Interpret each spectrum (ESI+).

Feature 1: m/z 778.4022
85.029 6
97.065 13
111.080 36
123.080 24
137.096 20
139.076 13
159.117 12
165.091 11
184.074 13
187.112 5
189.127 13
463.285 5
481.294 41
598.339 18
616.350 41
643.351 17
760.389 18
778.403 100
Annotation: Losses from the precursor: C6H10O5 to 616.350, C6H12O6 to 598.339. By mass alone: 159.117 C12H15+, 137.096 C9H13O+, 123.080 C8H11O+, 111.080 C7H11O+, 97.065 C6H9O+, 85.029 C4H5O2+. No formula scored well. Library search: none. RT = 2.9 min

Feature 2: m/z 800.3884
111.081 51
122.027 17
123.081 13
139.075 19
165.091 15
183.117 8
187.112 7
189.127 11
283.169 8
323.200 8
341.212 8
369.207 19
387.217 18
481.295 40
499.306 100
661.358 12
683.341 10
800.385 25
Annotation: Ion C39H62NO14S+, likely [M+H]+ of C39H61NO14S; structure open. RT = 2.8 min.
Peak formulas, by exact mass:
  111.081 = C7H11O+
  122.027 = C3H8NO2S+
  123.081 = C8H11O+
  139.075 = C8H11O2+
  165.091 = C10H13O2+
  183.117 = C14H15+
  187.112 = C13H15O+
  189.127 = C13H17O+
  283.169 = C19H23O2+
  323.200 = C22H27O2+
  341.212 = C22H29O3+
  369.207 = C23H29O4+
  387.217 = C23H31O5+
  481.295 = C30H41O5+
  499.306 = C30H43O6+
  661.358 = C36H53O11+
  683.341 = C38H51O11+
  800.385 = C39H62NO14S+ precursor
Possible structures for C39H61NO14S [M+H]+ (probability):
  CC1(C)C(=O)C(OC2OC(CO)C(O)C(O)C2O)CC2C1=CCC1C2(C)C(=O)CC2(C)C(C(C)(O)C(=O)CC(SCC(N)C(=O)O)C(C)(C)O)C(O)CC12C (in silico), p=14%
  something else, p=86%

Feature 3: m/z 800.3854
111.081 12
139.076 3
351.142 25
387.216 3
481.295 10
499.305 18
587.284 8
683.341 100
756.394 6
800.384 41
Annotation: Best ion formula, uncertain: C39H62NO14S+. This scan alone may not settle the call. RT = 2.8 min.
Peak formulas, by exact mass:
  111.081 = C7H11O+
  351.142 = C22H23O2S+
  481.295 = C30H41O5+
  499.305 = C30H43O6+
  587.284 = C32H43O10+
  683.341 = C38H51O11+
  800.384 = C39H62NO14S+ precursor

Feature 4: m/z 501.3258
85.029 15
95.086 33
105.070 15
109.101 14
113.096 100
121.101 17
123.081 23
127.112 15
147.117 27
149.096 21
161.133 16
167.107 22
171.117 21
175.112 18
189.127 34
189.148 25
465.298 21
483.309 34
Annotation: By mass alone: 171.117 C13H15+, 161.133 C12H17+, 147.117 C11H15+, 127.112 C8H15O+, 123.081 C8H11O+, 113.096 C7H13O+, 109.101 C8H13+, 105.070 C8H9+, 95.086 C7H11+, 85.029 C4H5O2+. No formula scored well. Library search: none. RT = 3.1 min

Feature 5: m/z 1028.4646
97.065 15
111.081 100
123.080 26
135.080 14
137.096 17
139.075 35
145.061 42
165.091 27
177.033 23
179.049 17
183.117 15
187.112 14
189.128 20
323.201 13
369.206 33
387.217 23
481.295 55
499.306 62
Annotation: Ion C48H74N3O19S+, likely [M+H]+ of C48H73N3O19S; structure open. Likely class: Steroids and steroid derivatives. RT = 3.0 min.
Peak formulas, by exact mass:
  97.065 = C6H9O+
  111.081 = C7H11O+
  123.080 = C8H11O+
  135.080 = C9H11O+
  137.096 = C9H13O+
  139.075 = C8H11O2+
  145.061 = C5H9N2O3+
  165.091 = C10H13O2+
  183.117 = C14H15+
  187.112 = C13H15O+
  189.128 = C13H17O+

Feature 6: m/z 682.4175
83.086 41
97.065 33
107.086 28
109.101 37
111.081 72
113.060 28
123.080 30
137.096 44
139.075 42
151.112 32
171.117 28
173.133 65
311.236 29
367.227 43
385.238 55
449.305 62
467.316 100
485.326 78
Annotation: Ion C36H60NO11+, likely [M+NH4]+ of C36H56O11; structure open. RT = 2.9 min.
Peak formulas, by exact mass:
  83.086 = C6H11+
  97.065 = C6H9O+
  107.086 = C8H11+
  109.101 = C8H13+
  111.081 = C7H11O+
  113.060 = C6H9O2+
  123.080 = C8H11O+
  137.096 = C9H13O+
  139.075 = C8H11O2+
  151.112 = C10H15O+
  171.117 = C13H15+
  173.133 = C13H17+
  311.236 = C22H31O+
  367.227 = C24H31O3+
  385.238 = C24H33O4+
  485.326 = C30H45O5+

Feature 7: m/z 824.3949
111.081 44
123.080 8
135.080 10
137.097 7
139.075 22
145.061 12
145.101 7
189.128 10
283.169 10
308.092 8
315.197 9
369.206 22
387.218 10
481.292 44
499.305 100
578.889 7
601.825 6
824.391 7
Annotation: By mass alone: 145.101 C11H13+, 145.061 C5H9N2O3+, 137.097 C9H13O+, 135.080 C9H11O+, 123.080 C8H11O+, 111.081 C7H11O+. No formula scored well. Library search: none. RT = 3.1 min

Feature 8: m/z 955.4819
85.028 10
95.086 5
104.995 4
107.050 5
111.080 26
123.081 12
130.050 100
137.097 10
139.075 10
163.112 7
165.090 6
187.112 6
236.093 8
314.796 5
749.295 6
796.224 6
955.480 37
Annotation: By mass alone: 163.112 C11H15O+, 137.097 C9H13O+, 130.050 C5H8NO3+, 123.081 C8H11O+, 111.080 C7H11O+, 107.050 C7H7O+, 95.086 C7H11+, 85.028 C4H5O2+. No formula scored well. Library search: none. RT = 3.2 min

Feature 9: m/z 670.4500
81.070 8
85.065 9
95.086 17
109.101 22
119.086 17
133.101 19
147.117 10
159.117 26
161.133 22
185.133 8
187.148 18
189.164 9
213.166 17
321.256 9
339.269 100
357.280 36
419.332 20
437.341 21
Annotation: Ion C36H64NO10+, likely [M+NH4]+ of C36H60O10; structure open. This scan alone may not settle the call. RT = 3.2 min.
Peak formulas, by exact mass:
  81.070 = C6H9+
  85.065 = C5H9O+
  95.086 = C7H11+
  109.101 = C8H13+
  119.086 = C9H11+
  133.101 = C10H13+
  147.117 = C11H15+
  159.117 = C12H15+
  161.133 = C12H17+
  185.133 = C14H17+
  187.148 = C14H19+
  189.164 = C14H21+
  339.269 = C24H35O+
  357.280 = C24H37O2+

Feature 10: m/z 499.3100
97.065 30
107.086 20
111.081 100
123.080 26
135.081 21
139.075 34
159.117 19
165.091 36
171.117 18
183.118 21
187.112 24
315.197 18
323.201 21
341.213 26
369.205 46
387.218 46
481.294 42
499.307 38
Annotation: By mass alone: 171.117 C13H15+, 159.117 C12H15+, 135.081 C9H11O+, 123.080 C8H11O+, 111.081 C7H11O+, 107.086 C8H11+, 97.065 C6H9O+. No formula scored well. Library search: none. RT = 3.0 min

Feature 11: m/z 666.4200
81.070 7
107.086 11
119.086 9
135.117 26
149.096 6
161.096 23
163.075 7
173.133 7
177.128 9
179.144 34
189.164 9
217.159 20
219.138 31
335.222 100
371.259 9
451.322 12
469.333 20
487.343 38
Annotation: Ion C36H60NO10+, likely [M+NH4]+ of C36H56O10; structure open. This scan alone may not settle the call. RT = 3.0 min.
Peak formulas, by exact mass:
  81.070 = C6H9+
  107.086 = C8H11+
  119.086 = C9H11+
  135.117 = C10H15+
  149.096 = C10H13O+
  161.096 = C11H13O+
  163.075 = C10H11O2+
  173.133 = C13H17+
  177.128 = C12H17O+
  179.144 = C12H19O+
  189.164 = C14H21+
  217.159 = C15H21O+
  219.138 = C14H19O2+
  335.222 = C20H31O4+
  371.259 = C24H35O3+
  469.333 = C30H45O4+
  487.343 = C30H47O5+

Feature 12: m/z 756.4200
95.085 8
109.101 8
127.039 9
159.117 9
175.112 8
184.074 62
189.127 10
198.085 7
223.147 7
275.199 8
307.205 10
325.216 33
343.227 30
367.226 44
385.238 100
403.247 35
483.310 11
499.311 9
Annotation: By mass alone: 159.117 C12H15+, 109.101 C8H13+, 95.085 C7H11+. No formula scored well. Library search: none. RT = 3.1 min

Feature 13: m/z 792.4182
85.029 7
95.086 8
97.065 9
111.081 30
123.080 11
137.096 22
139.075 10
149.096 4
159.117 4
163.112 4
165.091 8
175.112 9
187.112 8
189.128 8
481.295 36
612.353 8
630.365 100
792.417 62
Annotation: Losses from the precursor: C6H10O5 to 630.365. By mass alone: 137.096 C9H13O+, 111.081 C7H11O+, 97.065 C6H9O+, 95.086 C7H11+, 85.029 C4H5O2+. No formula scored well. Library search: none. RT = 2.8 min

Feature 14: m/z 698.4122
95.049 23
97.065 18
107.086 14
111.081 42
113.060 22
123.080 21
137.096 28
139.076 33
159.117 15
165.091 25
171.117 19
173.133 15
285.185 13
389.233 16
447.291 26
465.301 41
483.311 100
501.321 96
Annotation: Ion formula C36H60NO12+; adduct and structure open. Likely class: Steroids and steroid derivatives. RT = 2.8 min.
Peak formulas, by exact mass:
  95.049 = C6H7O+
  97.065 = C6H9O+
  107.086 = C8H11+
  111.081 = C7H11O+
  113.060 = C6H9O2+
  123.080 = C8H11O+
  137.096 = C9H13O+
  139.076 = C8H11O2+
  159.117 = C12H15+
  165.091 = C10H13O2+
  171.117 = C13H15+
  173.133 = C13H17+
  285.185 = C19H25O2+
  389.233 = C23H33O5+
  501.321 = C30H45O6+

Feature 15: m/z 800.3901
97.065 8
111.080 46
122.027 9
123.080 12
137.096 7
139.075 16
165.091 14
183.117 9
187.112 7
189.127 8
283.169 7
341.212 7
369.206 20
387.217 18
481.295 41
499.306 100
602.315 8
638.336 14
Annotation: Ion C39H62NO14S+, likely [M+H]+ of C39H61NO14S; structure open. Likely class: Steroids and steroid derivatives. RT = 2.7 min.
Peak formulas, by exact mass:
  97.065 = C6H9O+
  111.080 = C7H11O+
  122.027 = C3H8NO2S+
  123.080 = C8H11O+
  137.096 = C9H13O+
  139.075 = C8H11O2+
  165.091 = C10H13O2+
  183.117 = C14H15+
  187.112 = C13H15O+
  189.127 = C13H17O+
  283.169 = C19H23O2+
  341.212 = C22H29O3+
  369.206 = C23H29O4+
  387.217 = C23H31O5+
  481.295 = C30H41O5+
  499.306 = C30H43O6+
  602.315 = C33H48NO7S+
  638.336 = C33H52NO9S+
Possible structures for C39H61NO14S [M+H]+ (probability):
  CC1(C)C(=O)C(OC2OC(CO)C(O)C(O)C2O)CC2C1=CCC1C2(C)C(=O)CC2(C)C(C(C)(O)C(=O)CC(SCC(N)C(=O)O)C(C)(C)O)C(O)CC12C (in silico), p=14%
  something else, p=86%

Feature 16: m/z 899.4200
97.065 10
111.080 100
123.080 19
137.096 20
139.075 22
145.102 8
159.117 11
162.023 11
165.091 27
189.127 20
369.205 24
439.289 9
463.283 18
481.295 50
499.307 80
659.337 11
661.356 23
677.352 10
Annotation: By mass alone: 159.117 C12H15+, 145.102 C11H13+, 137.096 C9H13O+, 123.080 C8H11O+, 111.080 C7H11O+, 97.065 C6H9O+. No formula scored well. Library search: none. RT = 3.0 min

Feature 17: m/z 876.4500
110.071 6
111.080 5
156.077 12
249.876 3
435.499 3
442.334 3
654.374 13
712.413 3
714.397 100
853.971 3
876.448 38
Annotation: Losses from the precursor: C6H10O5 to 714.397. By mass alone: 156.077 C6H10N3O2+, 110.071 C5H8N3+. No formula scored well. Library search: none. RT = 2.8 min

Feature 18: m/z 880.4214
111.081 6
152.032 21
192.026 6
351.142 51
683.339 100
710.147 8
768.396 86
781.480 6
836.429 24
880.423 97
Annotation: Losses from the precursor: CO2 to 836.429. By mass alone: 111.081 C7H11O+. No formula scored well. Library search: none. RT = 3.1 min

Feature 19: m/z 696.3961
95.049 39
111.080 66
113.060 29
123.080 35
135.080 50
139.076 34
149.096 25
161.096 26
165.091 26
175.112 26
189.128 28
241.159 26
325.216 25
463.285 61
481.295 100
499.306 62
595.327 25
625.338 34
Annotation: Ion C36H58NO12+, likely [M+NH4]+ of C36H54O12; structure open. RT = 2.9 min.
Peak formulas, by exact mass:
  95.049 = C6H7O+
  111.080 = C7H11O+
  113.060 = C6H9O2+
  123.080 = C8H11O+
  135.080 = C9H11O+
  139.076 = C8H11O2+
  149.096 = C10H13O+
  161.096 = C11H13O+
  165.091 = C10H13O2+
  175.112 = C12H15O+
  189.128 = C13H17O+
  241.159 = C17H21O+
  325.216 = C22H29O2+
  499.306 = C30H43O6+
  595.327 = C35H47O8+
  625.338 = C36H49O9+ (loss of H9NO3)
Possible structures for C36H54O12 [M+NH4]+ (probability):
  arvenin III, CC(C)(O)C=CC(=O)C(C)(O)C1C(O)CC2(C)C3CC=C4C(CC(OC5OC(CO)C(O)C(O)C5O)C(=O)C4(C)C)C3(C)C(=O)CC12C, p=12%
  something else, p=88%

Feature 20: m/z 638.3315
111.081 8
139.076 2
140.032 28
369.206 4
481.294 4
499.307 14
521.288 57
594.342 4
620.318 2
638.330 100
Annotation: Formula candidates: C29H53NO12P+ (score 0.63, explains 90%); C34H49NNaO9+ (score 0.32, explains 90%). The first would be C29H52NO12P as [M+H]+. If C29H53NO12P+: assigned ions: 594.342 C28H53NO10P+, 521.288 C25H46O9P+, 481.294 C23H46O8P+, 111.081 C7H11O+. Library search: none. RT = 3.1 min

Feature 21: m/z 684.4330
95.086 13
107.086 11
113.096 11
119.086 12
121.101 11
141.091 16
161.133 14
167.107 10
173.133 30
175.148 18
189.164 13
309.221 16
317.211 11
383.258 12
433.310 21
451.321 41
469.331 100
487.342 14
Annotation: Ion C36H62NO11+, likely [M+NH4]+ of C36H58O11; structure open. RT = 2.9 min.
Peak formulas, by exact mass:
  95.086 = C7H11+
  107.086 = C8H11+
  113.096 = C7H13O+
  119.086 = C9H11+
  141.091 = C8H13O2+
  161.133 = C12H17+
  167.107 = C10H15O2+
  173.133 = C13H17+
  175.148 = C13H19+
  189.164 = C14H21+
  309.221 = C22H29O+
  317.211 = C20H29O3+
  487.342 = C30H47O5+

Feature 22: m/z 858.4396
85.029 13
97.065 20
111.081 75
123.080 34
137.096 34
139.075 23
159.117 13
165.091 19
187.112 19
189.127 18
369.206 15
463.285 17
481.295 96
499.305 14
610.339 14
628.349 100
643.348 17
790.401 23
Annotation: By mass alone: 159.117 C12H15+, 137.096 C9H13O+, 123.080 C8H11O+, 111.081 C7H11O+, 97.065 C6H9O+, 85.029 C4H5O2+. No formula scored well. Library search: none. RT = 3.1 min

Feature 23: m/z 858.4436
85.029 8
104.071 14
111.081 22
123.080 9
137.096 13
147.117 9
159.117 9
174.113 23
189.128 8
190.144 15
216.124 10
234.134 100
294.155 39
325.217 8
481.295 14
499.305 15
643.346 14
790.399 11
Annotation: By mass alone: 174.113 C8H16NO3+, 159.117 C12H15+, 147.117 C11H15+, 137.096 C9H13O+, 123.080 C8H11O+, 111.081 C7H11O+, 104.071 C4H10NO2+, 85.029 C4H5O2+. No formula scored well. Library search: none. RT = 2.9 min

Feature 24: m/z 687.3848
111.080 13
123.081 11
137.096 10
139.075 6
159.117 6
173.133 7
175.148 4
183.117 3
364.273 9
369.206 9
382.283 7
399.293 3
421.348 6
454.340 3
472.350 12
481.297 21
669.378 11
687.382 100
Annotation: Best ion formula, uncertain: C37H55N2O10+. This scan alone may not settle the call. RT = 3.1 min.
Peak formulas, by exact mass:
  111.080 = C7H11O+
  123.081 = C8H11O+
  137.096 = C9H13O+
  139.075 = C8H11O2+
  159.117 = C12H15+
  173.133 = C13H17+
  175.148 = C13H19+
  183.117 = C14H15+
  364.273 = C21H36N2O3+•
  369.206 = C23H29O4+
  382.283 = C21H38N2O4+•
  399.293 = C29H37N+•
  421.348 = C30H45O+
  481.297 = C30H41O5+
  669.378 = C37H53N2O9+ (loss of H2O)
  687.382 = C37H55N2O10+ precursor

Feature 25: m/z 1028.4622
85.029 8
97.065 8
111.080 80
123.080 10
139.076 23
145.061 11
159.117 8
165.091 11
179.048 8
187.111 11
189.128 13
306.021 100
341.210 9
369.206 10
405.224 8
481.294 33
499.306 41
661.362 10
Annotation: Best ion formula, uncertain: C48H74N3O19S+. This scan alone may not settle the call. RT = 3.1 min.
Peak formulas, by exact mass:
  85.029 = C4H5O2+
  97.065 = C6H9O+
  111.080 = C7H11O+
  123.080 = C8H11O+
  139.076 = C8H11O2+
  145.061 = C5H9N2O3+
  159.117 = C12H15+
  165.091 = C10H13O2+
  187.111 = C13H15O+
  189.128 = C13H17O+

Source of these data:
Organism or sample type: Cucumis melo
Mass spectrometer: Q Exactive
Study design: Melon roots were inoculated with Pseudomonas and Bacillus strains, including Bacillus velezensis FZB42 and mutants lacking lipopeptide or biofilm genes. Roots were sampled after 5 days in three root sections (start, middle, end) and compared with uninoculated controls.
Preparation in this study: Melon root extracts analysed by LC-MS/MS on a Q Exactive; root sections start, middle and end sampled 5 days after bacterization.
This injection: material: root, start section; time: 5 days; treatment: uninoculated control
Project: bacterized roots
Tags: Bacterized melon roots
Accession: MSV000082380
